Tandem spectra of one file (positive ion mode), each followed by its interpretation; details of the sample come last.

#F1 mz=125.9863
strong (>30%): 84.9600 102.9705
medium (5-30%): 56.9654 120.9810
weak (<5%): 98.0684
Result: Reads as calcium adduct ion (CaC3H4NO2+). (p = 0.65). Retention 272 s.

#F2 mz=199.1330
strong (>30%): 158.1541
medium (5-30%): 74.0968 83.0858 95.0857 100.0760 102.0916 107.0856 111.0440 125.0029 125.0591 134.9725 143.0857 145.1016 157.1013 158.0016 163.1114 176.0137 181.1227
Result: Ion C11H19O3+, likely [M+H]+ of C11H18O3; structure open. Much of the strong signal is not assigned to this ion. Retention 278 s.

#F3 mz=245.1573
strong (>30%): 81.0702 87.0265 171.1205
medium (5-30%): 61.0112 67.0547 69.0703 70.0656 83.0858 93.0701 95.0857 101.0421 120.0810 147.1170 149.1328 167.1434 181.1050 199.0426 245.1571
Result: By mass alone: 167.1434 C11H19O+, 95.0857 C7H11+, 83.0858 C6H11+, 81.0702 C6H9+, 69.0703 C5H9+, 67.0547 C5H7+. Retention 265 s.

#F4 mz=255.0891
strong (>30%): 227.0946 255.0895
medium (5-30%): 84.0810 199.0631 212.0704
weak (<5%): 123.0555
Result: Precursor loses CO to 227.0946. By mass alone: 84.0810 C5H10N+. Possible markers: 84.0810 (lysine or pipecolate immonium). Ranked ion formulas (unconfirmed): C12H16ClN2O2+ 0.13. Retention 257 s.

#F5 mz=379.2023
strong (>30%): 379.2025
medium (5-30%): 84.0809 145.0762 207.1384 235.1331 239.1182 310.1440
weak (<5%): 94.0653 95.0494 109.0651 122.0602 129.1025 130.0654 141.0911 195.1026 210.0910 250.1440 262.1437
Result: Best ion formula, uncertain: C23H27N2O3+. (p = 0.54). Retention 270 s.
Peak formulas, by exact mass: 84.0809 = C5H10N+ | 94.0653 = C6H8N+ | 95.0494 = C6H7O+ | 109.0651 = C7H9O+ | 122.0602 = C7H8NO+ | 129.1025 = C6H13N2O+ | 130.0654 = C9H8N+ | 141.0911 = C8H13O2+ | 145.0762 = C9H9N2+ | 195.1026 = C11H15O3+ | 207.1384 = C13H19O2+ | 210.0910 = C14H12NO+ | 235.1331 = C14H19O3+ | 239.1182 = C15H15N2O+ | 250.1440 = C14H20NO3+ | 262.1437 = C15H20NO3+ | 310.1440 = C19H20NO3+ loss of C4H7N | 379.2025 = C23H27N2O3+ precursor

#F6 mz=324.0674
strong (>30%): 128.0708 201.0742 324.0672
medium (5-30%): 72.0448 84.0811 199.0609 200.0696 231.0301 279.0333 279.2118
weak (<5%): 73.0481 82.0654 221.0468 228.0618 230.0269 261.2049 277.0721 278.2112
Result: By mass alone: 128.0708 C6H10NO2+, 84.0811 C5H10N+, 82.0654 C5H8N+, 72.0448 C3H6NO+. Retention 258 s.

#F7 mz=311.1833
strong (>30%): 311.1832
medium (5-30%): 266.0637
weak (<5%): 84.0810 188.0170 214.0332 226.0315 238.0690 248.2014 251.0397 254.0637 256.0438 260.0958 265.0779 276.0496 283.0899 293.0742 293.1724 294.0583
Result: Precursor loses H2O to 293.1724. By mass alone: 84.0810 C5H10N+. Possible markers: 84.0810 (lysine or pipecolate immonium). Retention 260 s.

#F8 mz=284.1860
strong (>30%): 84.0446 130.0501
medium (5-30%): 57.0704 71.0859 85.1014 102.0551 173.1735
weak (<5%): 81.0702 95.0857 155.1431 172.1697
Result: Likely Glu-C10:0, CCCCCCCCCC(=O)NC(CCC(=O)O)C(=O)O (C15H27NO5, [M+H-H2O]+). Likely class: Carboxylic acids and derivatives. (p = 0.90). Retention 272 s.
Peak formulas, by exact mass: 57.0704 = C4H9+ (piece *CCCC) | 71.0859 = C5H11+ (piece *CCCCC) | 84.0446 = C4H6NO+ | 85.1014 = C6H13+ (piece *CCCCCC) | 95.0857 = C7H11+ | 102.0551 = C4H8NO2+ | 130.0501 = C5H8NO3+
Candidates for C15H27NO5 [M+H-H2O]+, with the chance of each: Glu-C10:0, CCCCCCCCCC(=O)NC(CCC(=O)O)C(=O)O (90%) | none of these (10%)

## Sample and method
Species named by the depositors: Bacteria
Mass spectrometer: Q Exactive
Preparation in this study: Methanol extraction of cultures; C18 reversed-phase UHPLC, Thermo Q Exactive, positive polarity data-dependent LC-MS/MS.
Treatment: iron added
Strain: JB182
Project: Cheese culture extracts 20190516
Tags: cheese, bacteria, siderophore
